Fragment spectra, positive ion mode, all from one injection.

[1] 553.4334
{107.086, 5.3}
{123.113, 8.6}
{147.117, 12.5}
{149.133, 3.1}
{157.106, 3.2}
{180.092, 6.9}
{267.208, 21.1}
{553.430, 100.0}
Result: Fragments with one fitting formula: 149.133 C11H17+, 147.117 C11H15+, 107.086 C8H11+. tR 536 s.

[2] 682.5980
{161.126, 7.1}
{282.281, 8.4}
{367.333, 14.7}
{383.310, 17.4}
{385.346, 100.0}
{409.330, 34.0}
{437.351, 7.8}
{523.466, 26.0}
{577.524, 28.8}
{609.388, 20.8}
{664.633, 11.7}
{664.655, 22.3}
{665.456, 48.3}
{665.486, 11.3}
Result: Ion formula probably C41H80NO6+. A better scan would help confirm this. tR 537 s.

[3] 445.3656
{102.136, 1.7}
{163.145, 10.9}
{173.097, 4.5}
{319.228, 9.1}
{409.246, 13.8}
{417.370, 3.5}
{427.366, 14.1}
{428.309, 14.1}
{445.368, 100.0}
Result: Ion formula probably C29H49O3+. A better scan would help confirm this. tR 538 s.

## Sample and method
Sample origin: Homo sapiens
Study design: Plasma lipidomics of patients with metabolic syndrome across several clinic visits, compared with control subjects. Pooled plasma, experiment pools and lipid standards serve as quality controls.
Clinical group: control
Material: plasma
Title: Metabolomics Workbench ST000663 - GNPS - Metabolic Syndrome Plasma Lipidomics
Keywords: Metabolomics Workbench, ST000663, MS analysis
